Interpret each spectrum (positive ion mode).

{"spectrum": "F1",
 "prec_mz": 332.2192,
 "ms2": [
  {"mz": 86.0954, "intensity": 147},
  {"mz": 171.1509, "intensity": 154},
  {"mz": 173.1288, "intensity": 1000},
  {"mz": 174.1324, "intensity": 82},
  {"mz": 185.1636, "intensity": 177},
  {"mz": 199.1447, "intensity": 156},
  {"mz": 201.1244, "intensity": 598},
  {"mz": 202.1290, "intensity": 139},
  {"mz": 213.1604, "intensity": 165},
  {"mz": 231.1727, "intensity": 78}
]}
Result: Tentative composition C15H30N3O5+. A better scan would help confirm this. Confidence 0.76. Elutes at 2.9 min.
Possible structures for C15H29N3O5 [M+H]+ (probability): 15% Ser-Ile-Ile, CCC(C)C(NC(=O)C(NC(=O)C(N)CO)C(C)CC)C(=O)O; 7% Ser-Ile-Leu, CCC(C)C(NC(=O)C(N)CO)C(=O)NC(CC(C)C)C(=O)O; 7% Thr-Val-Ile, CCC(C)C(NC(=O)C(NC(=O)C(N)C(C)O)C(C)C)C(=O)O; 6% Ser-Leu-Leu, CC(C)CC(NC(=O)C(CC(C)C)NC(=O)C(N)CO)C(=O)O; 4% Ser-Leu-Ile, CCC(C)C(NC(=O)C(CC(C)C)NC(=O)C(N)CO)C(=O)O; 61% something else
Peak assignments: 86.0954: C5H12N+; 173.1288: C8H17N2O2+ loss of C7H13NO3; 185.1636: C10H21N2O+ loss of C5H9NO4

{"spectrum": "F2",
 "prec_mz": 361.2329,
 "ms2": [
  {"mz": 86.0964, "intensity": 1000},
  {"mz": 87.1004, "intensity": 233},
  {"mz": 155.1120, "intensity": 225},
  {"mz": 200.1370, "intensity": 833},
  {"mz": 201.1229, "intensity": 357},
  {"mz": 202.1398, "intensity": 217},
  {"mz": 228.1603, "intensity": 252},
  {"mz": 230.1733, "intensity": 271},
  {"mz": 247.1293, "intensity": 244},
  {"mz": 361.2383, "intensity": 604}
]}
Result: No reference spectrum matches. No confident formula. Fragments with one fitting formula: 86.0964 C5H12N+. Elutes at 2.9 min.

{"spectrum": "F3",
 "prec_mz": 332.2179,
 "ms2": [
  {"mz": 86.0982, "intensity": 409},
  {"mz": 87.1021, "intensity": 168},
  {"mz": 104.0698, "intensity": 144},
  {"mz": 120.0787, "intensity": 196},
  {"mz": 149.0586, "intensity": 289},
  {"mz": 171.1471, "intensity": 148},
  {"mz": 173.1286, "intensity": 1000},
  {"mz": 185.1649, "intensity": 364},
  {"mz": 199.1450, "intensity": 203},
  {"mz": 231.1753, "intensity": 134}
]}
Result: Tentative composition C15H30N3O5+. Confidence 0.54. Elutes at 2.9 min.
Possible structures for C15H29N3O5 [M+H]+ (probability): 20% Thr-Val-Ile, CCC(C)C(NC(=O)C(NC(=O)C(N)C(C)O)C(C)C)C(=O)O; 8% Ser-Ile-Ile, CCC(C)C(NC(=O)C(NC(=O)C(N)CO)C(C)CC)C(=O)O; 5% Thr-Val-Leu, CC(C)CC(NC(=O)C(NC(=O)C(N)C(C)O)C(C)C)C(=O)O; 4% Ser-Leu-Ile, CCC(C)C(NC(=O)C(CC(C)C)NC(=O)C(N)CO)C(=O)O; 4% Ser-Ile-Leu, CCC(C)C(NC(=O)C(N)CO)C(=O)NC(CC(C)C)C(=O)O; 59% something else
Peak assignments: 104.0698: C4H10NO2+; 149.0586: C9H9O2+ loss of C6H21N3O3; 173.1286: C8H17N2O2+ loss of C7H13NO3; 185.1649: C10H21N2O+ loss of C5H9NO4

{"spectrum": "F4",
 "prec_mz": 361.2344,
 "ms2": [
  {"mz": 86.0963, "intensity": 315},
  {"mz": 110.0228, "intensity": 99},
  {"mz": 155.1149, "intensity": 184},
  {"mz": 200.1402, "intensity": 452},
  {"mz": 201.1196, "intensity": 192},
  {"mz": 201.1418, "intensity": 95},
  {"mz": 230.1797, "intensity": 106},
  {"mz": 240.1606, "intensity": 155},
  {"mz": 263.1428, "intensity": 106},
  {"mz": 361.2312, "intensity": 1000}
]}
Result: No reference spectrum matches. No confident formula. Fragments with one fitting formula: 110.0228 C5H4NO2+, 86.0963 C5H12N+. Elutes at 2.9 min.

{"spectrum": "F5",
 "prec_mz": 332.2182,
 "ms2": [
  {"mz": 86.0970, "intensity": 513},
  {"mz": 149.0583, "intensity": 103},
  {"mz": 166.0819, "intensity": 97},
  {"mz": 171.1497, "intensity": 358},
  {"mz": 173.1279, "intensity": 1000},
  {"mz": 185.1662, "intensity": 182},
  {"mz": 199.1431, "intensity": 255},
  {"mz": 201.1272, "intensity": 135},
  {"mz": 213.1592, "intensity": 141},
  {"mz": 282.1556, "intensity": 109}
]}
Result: Tentative composition C15H30N3O5+. Confidence 0.78. Elutes at 2.9 min.
Possible structures for C15H29N3O5 [M+H]+ (probability): 21% Ser-Ile-Ile, CCC(C)C(NC(=O)C(NC(=O)C(N)CO)C(C)CC)C(=O)O; 10% Ser-Ile-Leu, CCC(C)C(NC(=O)C(N)CO)C(=O)NC(CC(C)C)C(=O)O; 9% Thr-Val-Ile, CCC(C)C(NC(=O)C(NC(=O)C(N)C(C)O)C(C)C)C(=O)O; 8% Ser-Leu-Leu, CC(C)CC(NC(=O)C(CC(C)C)NC(=O)C(N)CO)C(=O)O; 5% Ser-Leu-Ile, CCC(C)C(NC(=O)C(CC(C)C)NC(=O)C(N)CO)C(=O)O; 47% something else
Peak assignments: 86.0970: C5H12N+; 149.0583: C7H7N3O+•; 166.0819: C4H12N3O4+ loss of C11H18O; 171.1497: C9H19N2O+ loss of C6H11NO4; 173.1279: C8H17N2O2+ loss of C7H13NO3; 199.1431: C10H19N2O2+ loss of C5H11NO3; 201.1272: C14H17O+ loss of CH13N3O4; 213.1592: C11H21N2O2+ loss of C4H9NO3; 282.1556: C14H22N2O4+•

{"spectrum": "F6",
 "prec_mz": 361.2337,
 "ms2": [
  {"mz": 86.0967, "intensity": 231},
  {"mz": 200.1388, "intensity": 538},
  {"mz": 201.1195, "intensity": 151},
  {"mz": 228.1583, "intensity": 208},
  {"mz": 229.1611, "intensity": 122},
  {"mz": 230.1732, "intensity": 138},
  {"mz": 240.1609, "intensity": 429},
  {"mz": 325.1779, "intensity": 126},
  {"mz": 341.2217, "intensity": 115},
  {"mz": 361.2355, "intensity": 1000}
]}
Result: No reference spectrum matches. No confident formula. Fragments with one fitting formula: 86.0967 C5H12N+. Elutes at 3.0 min.

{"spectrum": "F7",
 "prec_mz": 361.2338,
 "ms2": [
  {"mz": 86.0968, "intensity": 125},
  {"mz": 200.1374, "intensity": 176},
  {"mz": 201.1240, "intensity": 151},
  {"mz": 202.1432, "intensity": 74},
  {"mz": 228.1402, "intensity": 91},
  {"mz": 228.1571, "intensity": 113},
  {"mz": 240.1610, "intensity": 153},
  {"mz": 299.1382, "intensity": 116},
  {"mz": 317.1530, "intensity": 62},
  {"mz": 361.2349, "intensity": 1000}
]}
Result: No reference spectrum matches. No confident formula. Fragments with one fitting formula: 86.0968 C5H12N+. Elutes at 3.0 min.

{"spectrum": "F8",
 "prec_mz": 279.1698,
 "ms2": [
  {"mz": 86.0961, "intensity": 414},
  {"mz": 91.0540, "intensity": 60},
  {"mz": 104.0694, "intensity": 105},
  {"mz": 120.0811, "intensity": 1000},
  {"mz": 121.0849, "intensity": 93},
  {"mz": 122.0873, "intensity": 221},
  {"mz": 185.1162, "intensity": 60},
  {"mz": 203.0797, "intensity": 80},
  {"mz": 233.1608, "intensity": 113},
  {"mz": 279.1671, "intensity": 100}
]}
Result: [M+H]+ of C15H22N2O3; a weak lead is H-Phe-Leu-OH, CC(C)CC(NC(=O)C(N)Cc1ccccc1)C(=O)O or something close to it. Confidence 0.52. Elutes at 3.0 min.
Peak assignments: 86.0961: C5H12N+ loss of C10H11NO3; 91.0540: C7H7+ loss of C8H16N2O3; 104.0694: C4H10NO2+ loss of C11H13NO; 120.0811: C8H10N+ loss of C7H13NO3; 185.1162: C10H17O3+ loss of C5H6N2; 279.1671: C15H23N2O3+ precursor

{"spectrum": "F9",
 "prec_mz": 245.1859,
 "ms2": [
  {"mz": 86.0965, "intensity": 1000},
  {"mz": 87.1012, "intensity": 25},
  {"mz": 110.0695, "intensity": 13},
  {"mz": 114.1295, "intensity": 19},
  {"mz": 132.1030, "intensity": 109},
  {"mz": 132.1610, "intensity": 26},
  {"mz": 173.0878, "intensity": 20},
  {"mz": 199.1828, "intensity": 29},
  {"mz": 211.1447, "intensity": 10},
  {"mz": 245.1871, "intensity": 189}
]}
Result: Tentative composition C12H25N2O3+. The call may need more than this one scan. Confidence 0.61. Elutes at 3.0 min.
Possible structures for C12H24N2O3 [M+H]+ (probability): 21% Leucylleucine, CC(C)CC(N)C(=O)NC(CC(C)C)C(=O)O; 3% H-Leu-Ile-OH, CCC(C)C(NC(=O)C(N)CC(C)C)C(=O)O; 76% something else
Peak assignments: 86.0965: C5H12N+ loss of C7H13NO3; 245.1871: C12H25N2O3+ precursor

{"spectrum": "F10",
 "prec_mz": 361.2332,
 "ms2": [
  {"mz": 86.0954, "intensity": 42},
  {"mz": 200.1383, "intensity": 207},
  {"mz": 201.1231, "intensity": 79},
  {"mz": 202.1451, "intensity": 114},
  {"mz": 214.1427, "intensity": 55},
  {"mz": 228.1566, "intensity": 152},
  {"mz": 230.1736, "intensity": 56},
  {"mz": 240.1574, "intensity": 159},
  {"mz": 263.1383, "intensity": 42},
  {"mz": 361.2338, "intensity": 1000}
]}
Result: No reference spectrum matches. No confident formula. Elutes at 3.0 min.

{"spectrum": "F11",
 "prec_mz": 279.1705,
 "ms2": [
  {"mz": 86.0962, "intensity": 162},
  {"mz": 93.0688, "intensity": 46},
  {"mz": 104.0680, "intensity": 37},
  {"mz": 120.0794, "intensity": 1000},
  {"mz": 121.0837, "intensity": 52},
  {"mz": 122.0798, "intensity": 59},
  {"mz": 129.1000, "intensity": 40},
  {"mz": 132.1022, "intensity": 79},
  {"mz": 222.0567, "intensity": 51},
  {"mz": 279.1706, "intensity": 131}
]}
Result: The ion is C15H23N2O3+. A better scan would help confirm this. Elutes at 3.0 min.

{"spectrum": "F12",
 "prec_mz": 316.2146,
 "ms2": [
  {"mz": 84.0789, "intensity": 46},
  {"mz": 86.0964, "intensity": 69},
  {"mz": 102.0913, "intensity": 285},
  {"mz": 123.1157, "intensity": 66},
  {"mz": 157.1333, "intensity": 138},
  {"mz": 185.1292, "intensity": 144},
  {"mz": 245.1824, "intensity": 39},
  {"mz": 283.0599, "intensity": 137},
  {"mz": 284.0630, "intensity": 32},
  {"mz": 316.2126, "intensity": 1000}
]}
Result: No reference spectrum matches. No confident formula. Fragments with one fitting formula: 157.1333 C8H17N2O+, 102.0913 C5H12NO+, 86.0964 C5H12N+. Elutes at 3.0 min.

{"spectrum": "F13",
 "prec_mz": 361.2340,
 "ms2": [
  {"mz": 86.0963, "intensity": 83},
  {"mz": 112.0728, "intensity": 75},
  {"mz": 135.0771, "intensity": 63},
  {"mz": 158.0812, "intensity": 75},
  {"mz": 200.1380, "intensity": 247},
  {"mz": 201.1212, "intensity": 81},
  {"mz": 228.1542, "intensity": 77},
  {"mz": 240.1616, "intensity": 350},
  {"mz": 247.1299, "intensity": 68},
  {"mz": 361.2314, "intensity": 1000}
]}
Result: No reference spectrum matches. No confident formula. Fragments with one fitting formula: 158.0812 C7H12NO3+, 86.0963 C5H12N+. Elutes at 3.0 min.

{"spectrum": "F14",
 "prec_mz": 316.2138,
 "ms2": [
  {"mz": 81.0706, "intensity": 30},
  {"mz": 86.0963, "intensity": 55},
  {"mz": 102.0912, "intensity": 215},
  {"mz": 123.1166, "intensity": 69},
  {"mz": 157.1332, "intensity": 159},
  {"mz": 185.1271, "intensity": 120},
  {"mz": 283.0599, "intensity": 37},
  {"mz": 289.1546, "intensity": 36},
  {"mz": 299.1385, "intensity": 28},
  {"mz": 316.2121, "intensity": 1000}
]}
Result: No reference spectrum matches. No confident formula. Fragments with one fitting formula: 157.1332 C8H17N2O+, 123.1166 C9H15+, 102.0912 C5H12NO+, 86.0963 C5H12N+. Elutes at 3.0 min.

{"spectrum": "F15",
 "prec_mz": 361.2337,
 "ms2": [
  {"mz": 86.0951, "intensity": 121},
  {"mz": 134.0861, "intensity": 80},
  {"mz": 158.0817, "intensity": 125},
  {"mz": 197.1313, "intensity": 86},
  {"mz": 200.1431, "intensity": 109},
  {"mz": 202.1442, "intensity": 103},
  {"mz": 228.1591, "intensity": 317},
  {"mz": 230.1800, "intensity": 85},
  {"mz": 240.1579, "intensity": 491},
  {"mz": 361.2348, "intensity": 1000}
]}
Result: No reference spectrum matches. Candidate ion formulas, none certain: C17H33N2O6+ 0.15. Elutes at 3.0 min.

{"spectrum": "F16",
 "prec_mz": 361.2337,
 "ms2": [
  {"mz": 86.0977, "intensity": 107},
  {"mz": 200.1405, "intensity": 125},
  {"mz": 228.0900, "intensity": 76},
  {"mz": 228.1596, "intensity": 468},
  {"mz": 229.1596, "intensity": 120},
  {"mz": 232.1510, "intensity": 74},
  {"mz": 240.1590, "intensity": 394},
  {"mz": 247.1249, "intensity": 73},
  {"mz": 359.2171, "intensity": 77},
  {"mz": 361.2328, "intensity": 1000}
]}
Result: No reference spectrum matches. Candidate ion formulas, none certain: C17H33N2O6+ 0.10. Elutes at 3.1 min.

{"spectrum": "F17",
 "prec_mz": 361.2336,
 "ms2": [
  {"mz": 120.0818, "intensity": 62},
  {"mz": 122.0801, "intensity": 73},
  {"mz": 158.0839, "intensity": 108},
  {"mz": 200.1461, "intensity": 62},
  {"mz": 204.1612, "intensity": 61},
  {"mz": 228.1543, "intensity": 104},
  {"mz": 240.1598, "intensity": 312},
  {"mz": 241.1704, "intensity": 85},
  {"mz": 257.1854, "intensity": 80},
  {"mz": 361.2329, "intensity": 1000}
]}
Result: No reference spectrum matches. No confident formula. Elutes at 3.1 min.

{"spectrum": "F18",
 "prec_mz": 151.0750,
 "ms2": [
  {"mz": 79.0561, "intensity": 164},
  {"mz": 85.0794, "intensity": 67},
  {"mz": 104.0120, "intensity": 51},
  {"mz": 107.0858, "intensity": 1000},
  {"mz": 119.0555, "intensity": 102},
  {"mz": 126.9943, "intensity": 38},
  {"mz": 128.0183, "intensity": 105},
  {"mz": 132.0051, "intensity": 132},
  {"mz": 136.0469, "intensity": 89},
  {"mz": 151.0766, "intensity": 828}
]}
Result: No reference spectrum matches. Candidate ion formulas, none certain: C9H11O2+ 0.32. Neutral losses: CO2 to 107.0858. Fragments with one fitting formula: 107.0858 C8H11+. Elutes at 3.1 min.

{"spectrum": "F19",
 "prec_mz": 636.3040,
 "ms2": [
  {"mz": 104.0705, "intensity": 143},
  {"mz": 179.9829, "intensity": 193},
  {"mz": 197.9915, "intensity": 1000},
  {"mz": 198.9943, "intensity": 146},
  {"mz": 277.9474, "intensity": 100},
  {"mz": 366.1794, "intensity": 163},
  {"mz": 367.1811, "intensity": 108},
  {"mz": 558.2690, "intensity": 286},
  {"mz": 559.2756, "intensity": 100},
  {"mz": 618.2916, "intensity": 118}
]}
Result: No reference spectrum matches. No confident formula. Neutral losses: H2O to 618.2916. Fragments with one fitting formula: 104.0705 C4H10NO2+. Elutes at 3.1 min.

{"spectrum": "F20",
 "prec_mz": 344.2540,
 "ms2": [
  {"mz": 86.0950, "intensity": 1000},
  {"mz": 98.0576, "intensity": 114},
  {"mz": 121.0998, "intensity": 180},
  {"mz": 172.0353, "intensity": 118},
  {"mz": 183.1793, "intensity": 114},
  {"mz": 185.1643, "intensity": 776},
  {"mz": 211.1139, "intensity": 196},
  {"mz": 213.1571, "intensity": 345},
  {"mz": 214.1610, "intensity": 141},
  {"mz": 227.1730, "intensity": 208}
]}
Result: The ion is C17H34N3O4+. A better scan would help confirm this. Elutes at 3.1 min.

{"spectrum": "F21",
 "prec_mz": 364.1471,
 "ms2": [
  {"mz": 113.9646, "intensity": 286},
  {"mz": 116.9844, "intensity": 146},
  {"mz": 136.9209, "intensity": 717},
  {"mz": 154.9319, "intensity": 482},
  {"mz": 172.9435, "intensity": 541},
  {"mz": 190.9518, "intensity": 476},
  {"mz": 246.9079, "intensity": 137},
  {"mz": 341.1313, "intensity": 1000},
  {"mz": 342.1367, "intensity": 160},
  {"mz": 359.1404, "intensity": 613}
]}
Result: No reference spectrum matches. No confident formula. Elutes at 3.2 min.

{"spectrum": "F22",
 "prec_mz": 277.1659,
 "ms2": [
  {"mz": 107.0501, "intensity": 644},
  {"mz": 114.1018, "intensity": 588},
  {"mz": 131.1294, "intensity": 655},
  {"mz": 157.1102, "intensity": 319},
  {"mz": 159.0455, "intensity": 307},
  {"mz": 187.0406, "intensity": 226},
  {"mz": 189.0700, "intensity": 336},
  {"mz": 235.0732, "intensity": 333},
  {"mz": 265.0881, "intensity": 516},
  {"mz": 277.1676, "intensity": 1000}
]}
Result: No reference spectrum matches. No confident formula. Fragments with one fitting formula: 131.1294 C5H15N4+, 114.1018 C5H12N3+. Elutes at 3.2 min.

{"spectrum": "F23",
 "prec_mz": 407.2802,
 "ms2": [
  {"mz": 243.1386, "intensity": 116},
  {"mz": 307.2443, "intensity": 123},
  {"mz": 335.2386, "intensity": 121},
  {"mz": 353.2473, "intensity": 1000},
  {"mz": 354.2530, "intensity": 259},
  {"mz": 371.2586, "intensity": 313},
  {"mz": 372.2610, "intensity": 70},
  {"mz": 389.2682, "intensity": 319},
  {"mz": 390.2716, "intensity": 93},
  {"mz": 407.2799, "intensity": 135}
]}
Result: Tentatively 3-alpha-7-beta-12-keto, CC(CCC(=O)O)C1CCC2C3C(O)CC4CC(O)CCC4(C)C3CC(=O)C12C (C24H38O5, [M+H]+). Likely class: Steroids and steroid derivatives. Confidence 0.56. Elutes at 3.2 min.
Possible structures for C24H38O5 [M+H]+ (probability): 56% 3-alpha-7-beta-12-keto, CC(CCC(=O)O)C1CCC2C3C(O)CC4CC(O)CCC4(C)C3CC(=O)C12C; 5% 3alpha,12beta-Dihydroxy-11-oxo-5beta-cholan-24-oic Acid, CC(CCC(=O)O)C1CCC2C3CCC4CC(O)CCC4(C)C3C(=O)C(O)C12C; 4% CC(CCC(=O)O)C1CC(=O)C2C3CCC4CC(O)CCC4(C)C3CC(O)C12C; 35% something else
Peak assignments: 353.2473: C24H33O2+ loss of 3 H2O; 371.2586: C24H35O3+ loss of 2 H2O; 389.2682: C24H37O4+ loss of H2O; 407.2799: C24H39O5+ precursor

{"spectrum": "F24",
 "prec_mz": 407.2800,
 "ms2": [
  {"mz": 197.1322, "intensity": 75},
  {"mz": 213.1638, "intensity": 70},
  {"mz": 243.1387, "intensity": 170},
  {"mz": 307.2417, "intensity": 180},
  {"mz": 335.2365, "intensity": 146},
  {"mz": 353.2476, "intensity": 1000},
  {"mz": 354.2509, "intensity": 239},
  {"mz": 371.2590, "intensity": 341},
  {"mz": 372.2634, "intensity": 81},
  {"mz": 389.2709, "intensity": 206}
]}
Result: Tentatively 3-alpha-7-beta-12-keto, CC(CCC(=O)O)C1CCC2C3C(O)CC4CC(O)CCC4(C)C3CC(=O)C12C (C24H38O5, [M+H]+). Confidence 0.57. Elutes at 3.3 min.
Possible structures for C24H38O5 [M+H]+ (probability): 57% 3-alpha-7-beta-12-keto, CC(CCC(=O)O)C1CCC2C3C(O)CC4CC(O)CCC4(C)C3CC(=O)C12C; 5% 3alpha,12beta-Dihydroxy-11-oxo-5beta-cholan-24-oic Acid, CC(CCC(=O)O)C1CCC2C3CCC4CC(O)CCC4(C)C3C(=O)C(O)C12C; 4% CC(CCC(=O)O)C1CC(=O)C2C3CCC4CC(O)CCC4(C)C3CC(O)C12C; 34% something else
Peak assignments: 197.1322: C15H17+; 213.1638: C16H21+ loss of C8H18O5; 307.2417: C23H31+ loss of CH8O5; 335.2365: C24H31O+ loss of H8O4; 353.2476: C24H33O2+ loss of 3 H2O

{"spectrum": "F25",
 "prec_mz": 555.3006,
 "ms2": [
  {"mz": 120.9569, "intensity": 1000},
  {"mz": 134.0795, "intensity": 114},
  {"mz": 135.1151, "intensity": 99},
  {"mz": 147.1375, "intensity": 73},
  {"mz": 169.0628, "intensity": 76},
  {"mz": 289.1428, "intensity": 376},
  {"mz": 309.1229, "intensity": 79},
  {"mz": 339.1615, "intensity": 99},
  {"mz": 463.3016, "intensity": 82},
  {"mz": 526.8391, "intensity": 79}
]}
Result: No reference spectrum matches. No confident formula. Fragments with one fitting formula: 147.1375 C8H19O2+. Elutes at 3.3 min.

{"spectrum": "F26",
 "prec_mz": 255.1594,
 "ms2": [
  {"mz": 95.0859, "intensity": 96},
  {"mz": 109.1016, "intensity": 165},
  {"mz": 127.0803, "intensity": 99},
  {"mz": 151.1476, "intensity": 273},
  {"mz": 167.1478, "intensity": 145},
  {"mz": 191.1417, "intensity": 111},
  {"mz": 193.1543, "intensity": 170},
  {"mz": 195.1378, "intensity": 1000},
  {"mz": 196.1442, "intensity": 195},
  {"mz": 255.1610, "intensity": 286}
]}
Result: Tentative composition C14H23O4+. Confidence 0.77. Elutes at 3.4 min.
Peak assignments: 95.0859: C7H11+ loss of C7H12O4; 109.1016: C8H13+ loss of C6H10O4; 151.1476: C11H19+ loss of C3H4O4; 191.1417: C13H19O+ loss of CH2O2 + H2O; 195.1378: C12H19O2+ loss of C2H4O2; 255.1610: C14H23O4+ precursor

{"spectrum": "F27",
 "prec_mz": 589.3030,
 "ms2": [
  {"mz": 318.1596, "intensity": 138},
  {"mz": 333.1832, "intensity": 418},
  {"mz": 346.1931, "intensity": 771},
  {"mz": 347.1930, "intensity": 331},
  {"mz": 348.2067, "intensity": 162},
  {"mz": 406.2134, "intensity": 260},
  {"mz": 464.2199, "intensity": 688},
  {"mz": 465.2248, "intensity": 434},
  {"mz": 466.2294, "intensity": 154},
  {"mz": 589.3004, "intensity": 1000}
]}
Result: Likely formula C33H40N4O6 ([M+H]+, ion C33H41N4O6+). Confidence 0.82. Elutes at 3.4 min.
Possible structures for C33H40N4O6 [M+H]+ (probability): 10% CC=C1C(=CC2=NC(=Cc3[nH]c(CC4NC(=O)C(CC)=C4C)c(C)c3CCC(=O)O)C(CCC(=O)O)=C2C)NC(=O)C1C (in silico); 90% something else
Peak assignments: 318.1596: C20H20N3O+; 333.1832: C23H25O2+; 346.1931: C24H26O2+•; 347.1930: C14H27N4O6+; 348.2067: C22H26N3O+; 464.2199: C31H30NO3+ loss of C2H11N3O3; 589.3004: C33H41N4O6+ precursor

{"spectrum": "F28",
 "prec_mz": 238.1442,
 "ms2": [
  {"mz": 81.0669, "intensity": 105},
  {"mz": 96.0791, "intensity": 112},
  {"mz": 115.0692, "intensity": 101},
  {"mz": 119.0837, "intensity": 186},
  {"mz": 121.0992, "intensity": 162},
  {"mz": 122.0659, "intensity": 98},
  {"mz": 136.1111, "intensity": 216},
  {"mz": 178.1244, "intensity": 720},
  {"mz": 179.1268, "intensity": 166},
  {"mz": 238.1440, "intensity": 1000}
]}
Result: The ion is C13H20NO3+. A better scan would help confirm this. Elutes at 3.4 min.

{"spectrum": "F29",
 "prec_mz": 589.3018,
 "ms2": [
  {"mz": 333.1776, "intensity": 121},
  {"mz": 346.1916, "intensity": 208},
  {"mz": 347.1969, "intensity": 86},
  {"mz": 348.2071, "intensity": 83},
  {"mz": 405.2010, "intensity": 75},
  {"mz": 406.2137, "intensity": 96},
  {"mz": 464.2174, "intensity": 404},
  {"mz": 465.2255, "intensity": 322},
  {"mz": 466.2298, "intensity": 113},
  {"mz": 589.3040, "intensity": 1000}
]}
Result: Likely formula C33H40N4O6 ([M+H]+, ion C33H41N4O6+). Likely class: Tetrapyrroles and derivatives. Confidence 0.81. Elutes at 3.4 min.
Possible structures for C33H40N4O6 [M+H]+ (probability): 10% CC=C1C(=CC2=NC(=Cc3[nH]c(CC4NC(=O)C(CC)=C4C)c(C)c3CCC(=O)O)C(CCC(=O)O)=C2C)NC(=O)C1C (in silico); 90% something else
Peak assignments: 346.1916: C22H24N3O+; 348.2071: C22H26N3O+; 405.2010: C21H29N2O6+ loss of C12H12N2; 464.2174: C26H30N3O5+ loss of C7H11NO; 465.2255: C28H33O6+ loss of C5H8N4; 589.3040: C33H41N4O6+ precursor

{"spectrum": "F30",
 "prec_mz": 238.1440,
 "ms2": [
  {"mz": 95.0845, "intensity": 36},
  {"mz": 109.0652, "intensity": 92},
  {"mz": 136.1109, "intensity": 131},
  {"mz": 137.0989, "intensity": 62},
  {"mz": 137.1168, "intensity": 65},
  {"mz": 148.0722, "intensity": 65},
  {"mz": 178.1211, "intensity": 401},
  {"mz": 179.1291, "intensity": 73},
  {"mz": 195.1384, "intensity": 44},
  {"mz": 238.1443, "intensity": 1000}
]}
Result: The ion is C13H20NO3+. A better scan would help confirm this. Elutes at 3.4 min.

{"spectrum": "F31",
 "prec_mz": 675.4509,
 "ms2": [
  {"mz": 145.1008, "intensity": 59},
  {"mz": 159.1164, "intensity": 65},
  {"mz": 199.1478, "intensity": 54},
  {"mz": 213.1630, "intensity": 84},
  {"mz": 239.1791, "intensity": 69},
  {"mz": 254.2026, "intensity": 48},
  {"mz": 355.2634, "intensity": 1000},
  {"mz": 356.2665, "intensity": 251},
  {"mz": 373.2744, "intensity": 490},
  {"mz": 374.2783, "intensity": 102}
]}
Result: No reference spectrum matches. No confident formula. Fragments with one fitting formula: 159.1164 C12H15+, 145.1008 C11H13+. Elutes at 3.5 min.

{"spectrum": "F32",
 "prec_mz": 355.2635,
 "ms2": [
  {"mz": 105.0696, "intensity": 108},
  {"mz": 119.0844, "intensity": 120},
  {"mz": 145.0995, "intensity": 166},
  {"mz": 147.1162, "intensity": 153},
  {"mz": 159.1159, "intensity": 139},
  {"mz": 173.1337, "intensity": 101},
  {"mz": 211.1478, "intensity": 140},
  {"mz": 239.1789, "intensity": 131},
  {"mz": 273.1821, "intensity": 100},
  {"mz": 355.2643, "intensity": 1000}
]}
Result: The ion is C24H35O2+. Possibly formed in the source. Elutes at 3.5 min.

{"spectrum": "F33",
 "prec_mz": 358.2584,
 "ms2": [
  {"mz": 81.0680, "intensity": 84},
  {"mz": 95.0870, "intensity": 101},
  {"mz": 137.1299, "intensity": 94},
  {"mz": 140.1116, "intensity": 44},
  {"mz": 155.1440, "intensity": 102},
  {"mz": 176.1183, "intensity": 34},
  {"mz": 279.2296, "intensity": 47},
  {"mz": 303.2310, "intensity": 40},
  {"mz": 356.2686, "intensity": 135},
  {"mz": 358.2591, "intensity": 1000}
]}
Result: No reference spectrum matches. No confident formula. Elutes at 3.5 min.

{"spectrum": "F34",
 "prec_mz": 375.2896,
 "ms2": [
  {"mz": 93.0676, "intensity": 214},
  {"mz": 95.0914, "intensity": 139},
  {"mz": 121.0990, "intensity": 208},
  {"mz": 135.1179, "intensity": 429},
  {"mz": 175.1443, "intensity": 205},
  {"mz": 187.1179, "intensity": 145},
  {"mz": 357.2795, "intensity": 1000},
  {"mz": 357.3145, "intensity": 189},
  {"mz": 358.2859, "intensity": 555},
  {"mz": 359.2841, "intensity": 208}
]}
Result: The ion is C24H39O3+. Elutes at 3.6 min.
